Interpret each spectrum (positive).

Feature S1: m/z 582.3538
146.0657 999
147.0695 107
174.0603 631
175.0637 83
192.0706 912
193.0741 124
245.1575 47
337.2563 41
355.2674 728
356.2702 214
Tentative composition C30H50N3O6S+. What was isolated is the M+2 isotope of that ion. Confidence 0.57. Retention 380 s.

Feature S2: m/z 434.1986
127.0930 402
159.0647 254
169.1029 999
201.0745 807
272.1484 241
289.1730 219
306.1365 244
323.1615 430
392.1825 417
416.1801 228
Small ions: 169.1029 C13H13+. Formula: undetermined. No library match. Retention 61 s.

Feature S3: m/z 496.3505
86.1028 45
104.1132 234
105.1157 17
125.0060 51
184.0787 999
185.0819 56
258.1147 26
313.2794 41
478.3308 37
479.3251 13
Tentative formulas, best first: C28H50NO4S+ 0.12. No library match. Retention 401 s.

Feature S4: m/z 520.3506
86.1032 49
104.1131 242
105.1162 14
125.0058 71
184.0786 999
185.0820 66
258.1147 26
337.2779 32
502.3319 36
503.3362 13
Tentative formulas, best first: C26H50NO9+ 0.25. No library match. Retention 390 s.

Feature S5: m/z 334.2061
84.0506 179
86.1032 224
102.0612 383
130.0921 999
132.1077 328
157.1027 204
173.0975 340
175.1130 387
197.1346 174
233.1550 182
Small ions: 157.1027 C12H13+. Formula: undetermined. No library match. Retention 157 s.

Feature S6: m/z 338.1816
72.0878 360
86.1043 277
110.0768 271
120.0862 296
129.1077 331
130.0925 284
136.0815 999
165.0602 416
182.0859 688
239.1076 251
Formula: undetermined. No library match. Retention 162 s.

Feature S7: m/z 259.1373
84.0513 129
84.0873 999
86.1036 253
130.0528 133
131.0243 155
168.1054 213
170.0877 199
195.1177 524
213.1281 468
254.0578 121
Formula: undetermined. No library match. Retention 30 s.

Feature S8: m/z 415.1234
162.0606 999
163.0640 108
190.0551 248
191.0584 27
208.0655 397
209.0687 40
Tentative formulas, best first: C14H27N2O8S2+ 0.11. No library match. Retention 170 s.

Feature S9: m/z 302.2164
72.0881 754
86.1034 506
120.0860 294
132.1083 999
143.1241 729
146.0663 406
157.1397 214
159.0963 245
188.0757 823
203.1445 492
Formula: undetermined. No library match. Retention 188 s.

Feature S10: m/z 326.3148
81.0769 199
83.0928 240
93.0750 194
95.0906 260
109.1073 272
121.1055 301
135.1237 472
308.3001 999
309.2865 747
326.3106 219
Precursor loses NH3 to 309.2865. Formula: undetermined. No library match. Retention 467 s.

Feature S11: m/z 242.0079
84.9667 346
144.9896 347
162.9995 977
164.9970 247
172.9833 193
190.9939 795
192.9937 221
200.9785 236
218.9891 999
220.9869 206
Reads as inorganic or metal-containing ion. Confidence 0.80. Retention 21 s.

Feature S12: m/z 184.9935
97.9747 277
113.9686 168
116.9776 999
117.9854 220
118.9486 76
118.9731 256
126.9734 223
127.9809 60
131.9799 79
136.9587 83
Reads as inorganic or metal-containing ion. Confidence 0.80. Retention 746 s.

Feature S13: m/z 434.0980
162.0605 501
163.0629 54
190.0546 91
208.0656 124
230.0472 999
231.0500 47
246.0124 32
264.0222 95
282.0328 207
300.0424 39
Tentative formulas, best first: C15H21N3O10P+ 0.37. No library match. Retention 170 s.

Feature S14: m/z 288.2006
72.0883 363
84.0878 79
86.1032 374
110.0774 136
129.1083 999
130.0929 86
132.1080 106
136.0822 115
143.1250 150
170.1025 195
Formula: undetermined. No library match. Retention 183 s.

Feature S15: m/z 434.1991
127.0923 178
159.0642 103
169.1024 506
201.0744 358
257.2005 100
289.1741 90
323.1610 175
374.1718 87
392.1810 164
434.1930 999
Small ions: 169.1024 C13H13+. Formula: undetermined. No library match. Retention 73 s.

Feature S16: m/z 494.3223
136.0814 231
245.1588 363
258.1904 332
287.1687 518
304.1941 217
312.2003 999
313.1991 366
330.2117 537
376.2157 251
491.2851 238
Formula: undetermined. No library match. Retention 286 s.

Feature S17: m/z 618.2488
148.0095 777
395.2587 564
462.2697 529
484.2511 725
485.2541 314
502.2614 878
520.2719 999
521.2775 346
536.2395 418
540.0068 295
Tentative composition C26H46NNaO10PS+. Confidence 0.56. Retention 253 s.
Peaks:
  m/z 520.2719 C26H43NNaO6S+ (loss of H3PO4)
Candidates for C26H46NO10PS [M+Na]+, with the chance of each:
  CC(CCC(=O)NCCS(=O)(=O)O)C1CCC2C3C(O)CC4CC(OP(=O)(O)O)CCC4(C)C3CC(O)C12C (0.17)
  something else (0.83)

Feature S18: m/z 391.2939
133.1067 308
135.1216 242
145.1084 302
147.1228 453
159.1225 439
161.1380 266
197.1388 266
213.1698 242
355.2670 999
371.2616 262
Formula: undetermined. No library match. Retention 293 s.

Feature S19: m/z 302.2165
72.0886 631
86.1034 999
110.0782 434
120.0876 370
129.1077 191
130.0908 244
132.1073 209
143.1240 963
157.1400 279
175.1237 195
Formula: undetermined. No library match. Retention 184 s.

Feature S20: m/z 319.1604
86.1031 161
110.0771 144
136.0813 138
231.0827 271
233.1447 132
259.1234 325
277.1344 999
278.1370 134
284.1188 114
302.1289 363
Reads as metal adduct ion. Confidence 0.55. Retention 178 s.

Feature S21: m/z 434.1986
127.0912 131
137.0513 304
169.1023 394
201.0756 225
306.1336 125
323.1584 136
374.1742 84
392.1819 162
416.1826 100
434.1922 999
Small ions: 169.1023 C13H13+. Formula: undetermined. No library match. Retention 52 s.

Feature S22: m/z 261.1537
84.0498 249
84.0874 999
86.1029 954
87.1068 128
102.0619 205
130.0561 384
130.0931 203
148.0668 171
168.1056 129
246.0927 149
Formula: undetermined. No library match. Retention 40 s.

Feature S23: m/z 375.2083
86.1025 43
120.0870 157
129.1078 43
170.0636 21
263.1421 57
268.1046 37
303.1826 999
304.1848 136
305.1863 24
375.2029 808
Tentative composition C19H27N4O4+. This scan alone may not settle the call. Confidence 0.52. Retention 237 s.
Peaks:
  m/z 375.2029 C19H27N4O4+ (precursor)
  m/z 303.1826 C16H23N4O2+ (loss of C3H4O2)
  m/z 263.1421 C14H19N2O3+ (loss of C5H8N2O)
Candidates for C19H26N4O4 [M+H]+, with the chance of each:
  CCC(C)C(NC(=O)C(Cc1c[nH]c2ccccc12)NC(=O)CN)C(=O)O (0.07)
  CC(C)CC(NC(=O)C(Cc1c[nH]c2ccccc12)NC(=O)CN)C(=O)O (0.06)
  something else (0.87)

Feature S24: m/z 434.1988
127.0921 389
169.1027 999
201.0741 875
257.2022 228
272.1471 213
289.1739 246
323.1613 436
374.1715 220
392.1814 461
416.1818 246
Precursor loses C6H10O5 to 272.1471. Small ions: 169.1027 C13H13+. Formula: undetermined. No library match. Retention 75 s.

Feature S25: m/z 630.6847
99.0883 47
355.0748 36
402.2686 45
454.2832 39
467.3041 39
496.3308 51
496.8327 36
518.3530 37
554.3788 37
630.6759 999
Reads as inorganic or metal-containing ion. This scan alone may not settle the call. Confidence 0.72. Retention 697 s.

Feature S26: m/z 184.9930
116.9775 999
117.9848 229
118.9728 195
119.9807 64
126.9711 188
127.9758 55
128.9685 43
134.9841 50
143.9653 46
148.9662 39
Reads as inorganic or metal-containing ion. Confidence 0.80. Retention 742 s.

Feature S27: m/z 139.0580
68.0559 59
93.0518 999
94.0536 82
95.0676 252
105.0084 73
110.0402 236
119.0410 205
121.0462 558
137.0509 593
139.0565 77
Precursor loses CO2 to 95.0676, CH2O2 to 93.0518. Formula: undetermined. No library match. Retention 23 s.

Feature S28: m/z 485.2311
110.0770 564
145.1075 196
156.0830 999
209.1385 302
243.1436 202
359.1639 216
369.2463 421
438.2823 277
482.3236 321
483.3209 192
Tentative composition C24H38O8P+. This scan alone may not settle the call. Much of the strong signal is not assigned to this ion. Retention 276 s.

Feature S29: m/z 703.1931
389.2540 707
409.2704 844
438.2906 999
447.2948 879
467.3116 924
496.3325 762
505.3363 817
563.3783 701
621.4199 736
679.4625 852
Formula: undetermined. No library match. Retention 693 s.

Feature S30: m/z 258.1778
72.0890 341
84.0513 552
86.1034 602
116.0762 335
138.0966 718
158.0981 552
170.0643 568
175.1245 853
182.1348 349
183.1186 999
Formula: undetermined. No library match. Retention 156 s.

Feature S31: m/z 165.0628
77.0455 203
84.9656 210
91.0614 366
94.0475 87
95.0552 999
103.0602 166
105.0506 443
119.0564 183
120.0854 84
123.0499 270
Precursor loses CH2O2 to 119.0564, C2H2O3 to 91.0614. Formula: undetermined. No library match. Retention 35 s.

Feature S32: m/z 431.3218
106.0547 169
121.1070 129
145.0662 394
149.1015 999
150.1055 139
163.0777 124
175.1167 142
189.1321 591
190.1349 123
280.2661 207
Tentative formulas, best first: C24H47O4S+ 0.24. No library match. Retention 402 s.

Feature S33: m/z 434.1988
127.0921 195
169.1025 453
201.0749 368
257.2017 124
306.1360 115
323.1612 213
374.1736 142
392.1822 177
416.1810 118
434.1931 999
Small ions: 169.1025 C13H13+. Formula: undetermined. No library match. Retention 60 s.

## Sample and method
Sample origin: Mus musculus
Mass spectrometer: impact
Preparation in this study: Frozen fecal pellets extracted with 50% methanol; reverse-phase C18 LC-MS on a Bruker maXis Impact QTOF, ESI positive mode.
Study design: Fecal metabolomics of mice infected with Trypanosoma cruzi (Chagas disease model) compared with uninfected mice. Feces were collected repeatedly from before infection up to 90 days post-infection.
Run details: time: day 35 post-infection; extract: 50% methanol; health: healthy; treatment: uninfected control; material: feces; method: LC-MS C18 positive ESI, maXis Impact; latitude and longitude as deposited: 32.84 N, 117.26 W; infection phase: post
